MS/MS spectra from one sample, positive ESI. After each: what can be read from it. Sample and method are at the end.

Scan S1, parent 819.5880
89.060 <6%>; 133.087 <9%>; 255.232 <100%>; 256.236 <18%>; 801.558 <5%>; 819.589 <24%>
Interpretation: Small ions: 89.060 C4H9O2+. No confident formula. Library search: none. It comes off at 366 s.

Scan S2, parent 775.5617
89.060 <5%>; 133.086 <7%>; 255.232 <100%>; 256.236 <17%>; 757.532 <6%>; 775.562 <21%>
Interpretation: Small ions: 89.060 C4H9O2+. No confident formula. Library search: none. It comes off at 367 s.

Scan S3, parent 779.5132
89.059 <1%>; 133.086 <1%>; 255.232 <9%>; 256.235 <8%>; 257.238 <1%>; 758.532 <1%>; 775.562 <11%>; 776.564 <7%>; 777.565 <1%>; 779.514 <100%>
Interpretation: Small ions: 89.059 C4H9O2+. No confident formula. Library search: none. It comes off at 368 s.

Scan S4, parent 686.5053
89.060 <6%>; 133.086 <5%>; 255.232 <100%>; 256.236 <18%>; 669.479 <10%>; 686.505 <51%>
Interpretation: [M+NH4]+ of C34H68O12; a weak lead is CCCCCCCCCCCCCC(=O)OCCOCCOCCOCCOCCOCCOCCOCCOCCOCCO or something close to it. Class: Fatty Acyls. Estimated probability 0.62. It comes off at 369 s.
Structure candidates for C34H68O12 [M+NH4]+, most likely first: CCCCCCCCCCCCCC(=O)OCCOCCOCCOCCOCCOCCOCCOCCOCCOCCO: 0.62 | other: 0.38

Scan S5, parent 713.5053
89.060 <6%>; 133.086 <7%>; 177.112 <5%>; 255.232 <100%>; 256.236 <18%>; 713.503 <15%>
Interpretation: [M+H]+ of C36H72O13; probably CCCCCCCCCCCCCC(=O)OCCOCCOCCOCCOCCOCCOCCOCCOCCOCCOCCO or a near isomer. Estimated probability 0.72. It comes off at 369 s.
Structure candidates for C36H72O13 [M+H]+, most likely first: CCCCCCCCCCCCCC(=O)OCCOCCOCCOCCOCCOCCOCCOCCOCCOCCOCCO: 0.72 | other: 0.28

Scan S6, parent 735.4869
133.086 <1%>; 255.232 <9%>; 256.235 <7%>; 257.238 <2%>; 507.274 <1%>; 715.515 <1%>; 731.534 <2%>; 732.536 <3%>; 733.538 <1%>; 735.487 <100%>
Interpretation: Composition C36H72NaO13+; not identified further. Another ion of the same compound would help confirm this. It comes off at 370 s.

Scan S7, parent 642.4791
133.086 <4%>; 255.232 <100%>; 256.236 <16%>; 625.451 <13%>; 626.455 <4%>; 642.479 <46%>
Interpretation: Neutral losses: NH3 to 625.451. [M+NH4]+ of C32H64O11; probably CCCCCCCCCCCCCC(=O)OCCOCCOCCOCCOCCOCCOCCOCCOCCO or a near isomer. Estimated probability 0.73. It comes off at 370 s.
Structure candidates for C32H64O11 [M+NH4]+, most likely first: CCCCCCCCCCCCCC(=O)OCCOCCOCCOCCOCCOCCOCCOCCOCCO: 0.73 | other: 0.27

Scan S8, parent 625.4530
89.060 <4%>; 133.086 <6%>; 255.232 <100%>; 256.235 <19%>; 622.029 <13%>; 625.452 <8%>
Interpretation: [M+H]+ of C32H64O11; probably CCCCCCCCCCCCCC(=O)OCCOCCOCCOCCOCCOCCOCCOCCOCCO or a near isomer. Estimated probability 0.71. It comes off at 371 s.
Structure candidates for C32H64O11 [M+H]+, most likely first: CCCCCCCCCCCCCC(=O)OCCOCCOCCOCCOCCOCCOCCOCCOCCO: 0.71 | other: 0.29

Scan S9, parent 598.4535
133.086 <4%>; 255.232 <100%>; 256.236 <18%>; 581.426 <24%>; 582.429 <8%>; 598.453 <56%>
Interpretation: Neutral losses: NH3 to 581.426. [M+NH4]+ of C30H60O10; probably CCCCCCCCCCCCCC(=O)OCCOCCOCCOCCOCCOCCOCCOCCO or a near isomer. Class: Fatty Acyls. Estimated probability 0.73. It comes off at 372 s.
Structure candidates for C30H60O10 [M+NH4]+, most likely first: CCCCCCCCCCCCCC(=O)OCCOCCOCCOCCOCCOCCOCCOCCO: 0.73 | other: 0.27

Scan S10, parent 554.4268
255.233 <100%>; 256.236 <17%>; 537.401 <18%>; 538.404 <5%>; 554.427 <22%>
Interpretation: Neutral losses: NH3 to 537.401. [M+NH4]+ of C28H56O9; probably CCCCCCCCCCCCCC(=O)OCCOCCOCCOCCOCCOCCOCCO or a near isomer. Class: Fatty Acyls. Estimated probability 0.74. It comes off at 373 s.
Structure candidates for C28H56O9 [M+NH4]+, most likely first: CCCCCCCCCCCCCC(=O)OCCOCCOCCOCCOCCOCCOCCO: 0.74 | other: 0.26

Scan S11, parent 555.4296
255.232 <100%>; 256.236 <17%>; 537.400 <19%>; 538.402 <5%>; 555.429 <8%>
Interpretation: [M+NH4]+ of C28H56O9; a weak lead is CCCCCCCCCCCCCC(=O)OCCOCCOCCOCCOCCOCCOCCO or something close to it. Class: Fatty Acyls. What was isolated is the M+1 isotope of that ion. Estimated probability 0.68. It comes off at 374 s.

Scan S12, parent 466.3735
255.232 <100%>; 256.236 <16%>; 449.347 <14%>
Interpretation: Neutral losses: NH3 to 449.347. [M+NH4]+ of C24H48O7; a weak lead is CCCCCCCCCCCCCC(=O)OCCOCCOCCOCCOCCO or something close to it. Estimated probability 0.67. It comes off at 375 s.
Structure candidates for C24H48O7 [M+NH4]+, most likely first: CCCCCCCCCCCCCC(=O)OCCOCCOCCOCCOCCO: 0.67 | other: 0.33

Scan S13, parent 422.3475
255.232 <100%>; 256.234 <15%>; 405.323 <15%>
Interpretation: Composition C22H48NO6+; not identified further. Some main peaks are unassigned, so the spectrum may be mixed. It comes off at 377 s.

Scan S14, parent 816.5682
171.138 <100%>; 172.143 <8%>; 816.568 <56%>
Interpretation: Best ion formula, uncertain: C40H82NO15+. Another ion of the same compound would help confirm this. Estimated probability 0.67. It comes off at 379 s.

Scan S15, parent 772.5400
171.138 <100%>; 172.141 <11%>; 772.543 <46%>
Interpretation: Likely CCCCCCCC(=O)OCCOCCOCCOCCOCCOCCOCCOCCOCCOCCOCCOC(=O)CCCCCCC (C38H74O14, [M+NH4]+). Class: Glycerolipids. Estimated probability 0.72. It comes off at 379 s.
Structure candidates for C38H74O14 [M+NH4]+, most likely first: CCCCCCCC(=O)OCCOCCOCCOCCOCCOCCOCCOCCOCCOCCOCCOC(=O)CCCCCCC: 0.72 | CCCCCCCC(=O)OCCOCCOCCOCCOCCOCCOCCOCCOCCOCCOCCOC(=O)C(CC)CCCC: 0.06 | CCCCC(CC)C(=O)OCCOCCOCCOCCOCCOCCOCCOCCOCCOCCOCCOC(=O)C(CC)CCCC: 0.04 | other: 0.18

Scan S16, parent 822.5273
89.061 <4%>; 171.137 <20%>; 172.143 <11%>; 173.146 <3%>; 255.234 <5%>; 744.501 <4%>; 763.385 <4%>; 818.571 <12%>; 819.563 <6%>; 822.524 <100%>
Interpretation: Small ions: 172.143 C8H18N3O+. No confident formula. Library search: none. It comes off at 379 s.

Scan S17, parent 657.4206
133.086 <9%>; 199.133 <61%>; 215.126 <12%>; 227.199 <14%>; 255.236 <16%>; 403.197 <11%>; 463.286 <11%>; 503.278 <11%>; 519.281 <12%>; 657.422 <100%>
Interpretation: No confident formula. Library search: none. It comes off at 380 s.

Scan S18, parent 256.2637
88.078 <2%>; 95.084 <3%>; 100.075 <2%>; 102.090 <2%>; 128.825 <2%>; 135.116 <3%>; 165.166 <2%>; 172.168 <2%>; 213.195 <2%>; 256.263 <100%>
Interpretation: Likely formula C16H33NO ([M+H]+, ion C16H34NO+). It comes off at 381 s.

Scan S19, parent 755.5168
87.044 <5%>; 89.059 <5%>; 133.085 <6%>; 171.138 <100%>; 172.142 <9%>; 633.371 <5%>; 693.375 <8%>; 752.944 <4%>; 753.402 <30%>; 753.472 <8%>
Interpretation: Likely formula C38H74O14 ([M+H]+, ion C38H75O14+). Estimated probability 0.75. It comes off at 381 s.
Structure candidates for C38H74O14 [M+H]+, most likely first: CCCCC(CC)C(=O)OCCOCCOCCOCCOCCOCCOCCOCCOCCOCCOCCOC(=O)C(CC)CCCC: 0.26 | CCCCCCCC(=O)OCCOCCOCCOCCOCCOCCOCCOCCOCCOCCOCCOC(=O)CCCCCCC: 0.26 | CCCCCCCC(=O)OCCOCCOCCOCCOCCOCCOCCOCCOCCOCCOCCOC(=O)C(CC)CCCC: 0.06 | CC(C)CCCCC(=O)OCCOCCOCCOCCOCCOCCOCCOCCOCCOCCOCCOC(=O)CCCCC(C)C: 0.04 | other: 0.38

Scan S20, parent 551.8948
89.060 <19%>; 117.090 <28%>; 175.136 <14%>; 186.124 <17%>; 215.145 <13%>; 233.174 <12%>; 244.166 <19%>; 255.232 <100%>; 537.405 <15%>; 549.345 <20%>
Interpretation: Small ions: 89.060 C4H9O2+. No confident formula. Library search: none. It comes off at 381 s.

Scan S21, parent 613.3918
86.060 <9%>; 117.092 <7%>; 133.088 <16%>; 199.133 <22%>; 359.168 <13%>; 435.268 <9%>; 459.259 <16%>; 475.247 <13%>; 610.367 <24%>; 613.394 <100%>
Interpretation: Small ions: 86.060 C4H8NO+. No confident formula. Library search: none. It comes off at 382 s.

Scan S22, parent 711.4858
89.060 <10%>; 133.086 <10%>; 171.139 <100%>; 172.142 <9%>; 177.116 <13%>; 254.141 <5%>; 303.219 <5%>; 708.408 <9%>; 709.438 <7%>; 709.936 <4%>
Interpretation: Likely formula C36H70O13 ([M+H]+, ion C36H71O13+). Estimated probability 0.84. It comes off at 382 s.
Structure candidates, most likely first: CCCCC(CC)C(=O)OCCOCCOCCOCCOCCOCCOCCOCCOCCOCCOC(=O)C(CC)CCCC as [M+H]+: 0.28 | CCCCCCCC(=O)OCCOCCOCCOCCOCCOCCOCCOCCOCCOCCOC(=O)CCCCCCC as [M+H]+: 0.25 | CCCCCCCC(=O)OCCOCCOCCOCCOCCOCCOCCOCCOCCOCCOC(=O)C(CC)CCCC as [M+H]+: 0.10 | CCCCCCCC(=O)OCCOCCOCCOCCOCCOCCOCCOCCOCCOCCOCCOCCOCCCC as [M+H-H2O]+: 0.09 | other: 0.28

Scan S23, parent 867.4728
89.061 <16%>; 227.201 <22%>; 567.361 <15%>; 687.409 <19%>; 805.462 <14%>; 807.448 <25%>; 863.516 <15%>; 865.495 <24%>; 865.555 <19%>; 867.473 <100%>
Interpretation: Neutral losses: C2H4O2 to 807.448, C6H12O6 to 687.409. No confident formula. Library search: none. It comes off at 383 s.

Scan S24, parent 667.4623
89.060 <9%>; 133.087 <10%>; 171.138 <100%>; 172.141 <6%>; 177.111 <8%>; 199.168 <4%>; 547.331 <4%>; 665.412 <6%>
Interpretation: Best ion formula, uncertain: C34H67O12+. Estimated probability 0.84. It comes off at 385 s.

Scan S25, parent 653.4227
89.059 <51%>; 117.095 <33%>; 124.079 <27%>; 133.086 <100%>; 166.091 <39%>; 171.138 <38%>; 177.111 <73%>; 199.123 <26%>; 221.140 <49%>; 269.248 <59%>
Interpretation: Small ions: 171.138 C10H19O2+, 89.059 C4H9O2+. No confident formula. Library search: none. It comes off at 385 s.

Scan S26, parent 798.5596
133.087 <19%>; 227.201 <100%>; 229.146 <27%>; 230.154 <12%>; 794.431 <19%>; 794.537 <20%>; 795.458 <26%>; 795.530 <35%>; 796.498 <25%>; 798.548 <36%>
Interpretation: No confident formula. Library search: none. It comes off at 385 s.

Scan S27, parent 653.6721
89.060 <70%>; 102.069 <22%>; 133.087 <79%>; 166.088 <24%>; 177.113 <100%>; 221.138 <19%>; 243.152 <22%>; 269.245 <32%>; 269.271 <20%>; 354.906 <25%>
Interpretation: Small ions: 89.060 C4H9O2+. No confident formula. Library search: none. It comes off at 386 s.

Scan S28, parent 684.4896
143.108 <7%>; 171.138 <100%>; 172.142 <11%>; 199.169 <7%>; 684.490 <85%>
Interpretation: [M+NH4]+ of C34H66O12; a weak lead is CCCCCCCC(=O)OCCOCCOCCOCCOCCOCCOCCOCCOCCOC(=O)CCCCCCC or something close to it. Class: Fatty Acyls. Estimated probability 0.52. It comes off at 387 s.
Structure candidates for C34H66O12 [M+NH4]+, most likely first: CCCCCCCC(=O)OCCOCCOCCOCCOCCOCCOCCOCCOCCOC(=O)CCCCCCC: 0.43 | CCCCCCCCCC(=O)OCCOCCOCCOCCOCCOCCOCCOCCOCCOC(=O)CCCCC: 0.36 | CCCCCCCC(=O)OCCOCCOCCOCCOCCOCCOCCOCCOCCOC(=O)C(CC)CCCC: 0.03 | other: 0.18

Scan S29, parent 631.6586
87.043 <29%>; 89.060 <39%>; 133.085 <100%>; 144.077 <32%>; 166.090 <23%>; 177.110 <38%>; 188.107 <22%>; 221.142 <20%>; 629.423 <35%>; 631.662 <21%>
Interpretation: Small ions: 89.060 C4H9O2+, 87.043 C4H7O2+. No confident formula. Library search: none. It comes off at 387 s.

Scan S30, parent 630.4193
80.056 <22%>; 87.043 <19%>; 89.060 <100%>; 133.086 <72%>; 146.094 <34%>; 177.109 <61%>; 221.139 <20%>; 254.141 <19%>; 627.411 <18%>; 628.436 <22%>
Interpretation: Best ion formula, uncertain: C33H60NO10+. It comes off at 387 s.

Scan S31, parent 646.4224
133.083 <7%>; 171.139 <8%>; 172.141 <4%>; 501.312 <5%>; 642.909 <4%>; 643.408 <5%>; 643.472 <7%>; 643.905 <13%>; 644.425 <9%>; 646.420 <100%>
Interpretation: No confident formula. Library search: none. It comes off at 387 s.

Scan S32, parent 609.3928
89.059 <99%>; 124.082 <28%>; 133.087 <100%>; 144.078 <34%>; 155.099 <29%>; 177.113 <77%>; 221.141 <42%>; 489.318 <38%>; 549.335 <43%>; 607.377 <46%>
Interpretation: Small ions: 89.059 C4H9O2+. No confident formula. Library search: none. It comes off at 388 s.

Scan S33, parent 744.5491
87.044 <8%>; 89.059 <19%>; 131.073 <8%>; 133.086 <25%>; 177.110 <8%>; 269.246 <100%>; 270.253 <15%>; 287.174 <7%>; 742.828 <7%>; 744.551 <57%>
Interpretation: Small ions: 89.059 C4H9O2+, 87.044 C4H7O2+. No confident formula. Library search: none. It comes off at 388 s.

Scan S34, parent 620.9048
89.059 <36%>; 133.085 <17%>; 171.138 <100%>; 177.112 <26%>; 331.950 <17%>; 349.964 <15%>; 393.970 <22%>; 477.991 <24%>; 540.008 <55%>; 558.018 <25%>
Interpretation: Small ions: 171.138 C10H19O2+, 89.059 C4H9O2+. No confident formula. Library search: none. It comes off at 388 s.

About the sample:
Sample origin: Homo sapiens
MS platform: maXis
Study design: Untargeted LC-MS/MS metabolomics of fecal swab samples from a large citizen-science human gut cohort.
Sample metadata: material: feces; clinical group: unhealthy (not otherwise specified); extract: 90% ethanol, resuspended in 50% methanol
Project: AmericanGut3K dataset
Tags: Fecal
